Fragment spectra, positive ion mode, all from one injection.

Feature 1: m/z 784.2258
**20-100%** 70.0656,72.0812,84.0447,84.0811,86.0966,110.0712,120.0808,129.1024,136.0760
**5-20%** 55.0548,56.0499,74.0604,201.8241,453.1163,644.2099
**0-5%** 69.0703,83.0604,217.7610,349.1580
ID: By mass alone: 136.0760 C8H10NO+, 120.0808 C8H10N+, 110.0712 C5H8N3+, 86.0966 C5H12N+, 84.0811 C5H10N+, 84.0447 C4H6NO+, 74.0604 C3H8NO+, 72.0812 C4H10N+, 70.0656 C4H8N+, 56.0499 C3H6N+, 55.0548 C4H7+. RT 5.3 min.

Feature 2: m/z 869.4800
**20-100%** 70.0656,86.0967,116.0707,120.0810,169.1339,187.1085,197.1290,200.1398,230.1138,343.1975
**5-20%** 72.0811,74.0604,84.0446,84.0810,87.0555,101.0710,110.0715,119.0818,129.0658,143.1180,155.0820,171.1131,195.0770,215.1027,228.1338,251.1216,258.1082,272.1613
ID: By mass alone: 171.1131 C8H15N2O2+, 169.1339 C9H17N2O+, 155.0820 C7H11N2O2+, 143.1180 C7H15N2O+, 129.0658 C5H9N2O2+, 120.0810 C8H10N+, 119.0818 C4H11N2O2+, 116.0707 C5H10NO2+, 110.0715 C5H8N3+, 101.0710 C4H9N2O+, 87.0555 C3H7N2O+, 86.0967 C5H12N+, 84.0810 C5H10N+, 84.0446 C4H6NO+, 74.0604 C3H8NO+, 72.0811 C4H10N+, 70.0656 C4H8N+. RT 3.1 min.

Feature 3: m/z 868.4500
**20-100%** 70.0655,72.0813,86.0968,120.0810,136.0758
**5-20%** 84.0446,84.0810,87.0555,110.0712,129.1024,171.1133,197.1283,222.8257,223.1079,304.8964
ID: By mass alone: 171.1133 C8H15N2O2+, 136.0758 C8H10NO+, 120.0810 C8H10N+, 110.0712 C5H8N3+, 87.0555 C3H7N2O+, 86.0968 C5H12N+, 84.0810 C5H10N+, 84.0446 C4H6NO+, 72.0813 C4H10N+, 70.0655 C4H8N+. RT 3.2 min.

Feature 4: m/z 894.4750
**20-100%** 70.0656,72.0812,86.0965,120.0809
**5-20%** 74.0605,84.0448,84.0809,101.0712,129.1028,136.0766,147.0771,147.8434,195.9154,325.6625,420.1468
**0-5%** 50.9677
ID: By mass alone: 147.0771 C5H11N2O3+, 120.0809 C8H10N+, 101.0712 C4H9N2O+, 86.0965 C5H12N+, 84.0809 C5H10N+, 84.0448 C4H6NO+, 74.0605 C3H8NO+, 72.0812 C4H10N+, 70.0656 C4H8N+. RT 3.4 min.

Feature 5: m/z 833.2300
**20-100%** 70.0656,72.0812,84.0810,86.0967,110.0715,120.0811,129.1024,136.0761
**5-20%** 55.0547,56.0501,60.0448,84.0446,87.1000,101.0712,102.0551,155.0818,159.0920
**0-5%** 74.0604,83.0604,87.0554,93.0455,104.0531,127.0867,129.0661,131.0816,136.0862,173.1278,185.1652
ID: By mass alone: 159.0920 C10H11N2+, 155.0818 C7H11N2O2+, 136.0761 C8H10NO+, 120.0811 C8H10N+, 110.0715 C5H8N3+, 102.0551 C4H8NO2+, 101.0712 C4H9N2O+, 86.0967 C5H12N+, 84.0810 C5H10N+, 84.0446 C4H6NO+, 72.0812 C4H10N+, 70.0656 C4H8N+, 60.0448 C2H6NO+, 56.0501 C3H6N+, 55.0547 C4H7+. RT 4.8 min.

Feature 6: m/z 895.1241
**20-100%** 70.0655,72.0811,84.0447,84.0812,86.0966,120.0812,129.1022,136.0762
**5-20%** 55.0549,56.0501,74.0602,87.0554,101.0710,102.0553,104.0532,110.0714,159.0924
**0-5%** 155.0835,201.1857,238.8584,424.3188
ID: By mass alone: 159.0924 C10H11N2+, 136.0762 C8H10NO+, 120.0812 C8H10N+, 110.0714 C5H8N3+, 102.0553 C4H8NO2+, 101.0710 C4H9N2O+, 87.0554 C3H7N2O+, 86.0966 C5H12N+, 84.0812 C5H10N+, 84.0447 C4H6NO+, 74.0602 C3H8NO+, 72.0811 C4H10N+, 70.0655 C4H8N+, 56.0501 C3H6N+, 55.0549 C4H7+. RT 5.0 min.

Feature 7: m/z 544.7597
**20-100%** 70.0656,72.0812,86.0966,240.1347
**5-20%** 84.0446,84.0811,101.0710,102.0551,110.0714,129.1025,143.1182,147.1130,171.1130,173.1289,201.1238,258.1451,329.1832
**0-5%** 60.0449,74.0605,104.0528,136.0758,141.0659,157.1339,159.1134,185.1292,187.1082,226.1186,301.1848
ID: By mass alone: 173.1289 C8H17N2O2+, 171.1130 C8H15N2O2+, 147.1130 C6H15N2O2+, 143.1182 C7H15N2O+, 110.0714 C5H8N3+, 102.0551 C4H8NO2+, 101.0710 C4H9N2O+, 86.0966 C5H12N+, 84.0811 C5H10N+, 84.0446 C4H6NO+, 72.0812 C4H10N+, 70.0656 C4H8N+. RT 2.1 min.

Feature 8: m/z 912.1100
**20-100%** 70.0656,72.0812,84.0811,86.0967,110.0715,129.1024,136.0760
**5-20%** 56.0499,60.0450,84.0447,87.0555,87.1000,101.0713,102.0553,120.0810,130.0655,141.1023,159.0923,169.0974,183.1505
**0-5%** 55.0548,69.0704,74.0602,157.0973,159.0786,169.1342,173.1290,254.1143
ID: By mass alone: 169.0974 C8H13N2O2+, 159.0923 C10H11N2+, 141.1023 C7H13N2O+, 136.0760 C8H10NO+, 130.0655 C9H8N+, 120.0810 C8H10N+, 110.0715 C5H8N3+, 102.0553 C4H8NO2+, 101.0713 C4H9N2O+, 87.0555 C3H7N2O+, 86.0967 C5H12N+, 84.0811 C5H10N+, 84.0447 C4H6NO+, 72.0812 C4H10N+, 70.0656 C4H8N+, 60.0450 C2H6NO+, 56.0499 C3H6N+. RT 4.6 min.

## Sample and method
Sample origin: Mus musculus
Acquired on: Q Exactive
Method: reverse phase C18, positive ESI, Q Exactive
Extract: methanol-water (1:1)
Material: colon
Study: ABX 3D Mouse Plates 1-16
Keywords: 3DMouse
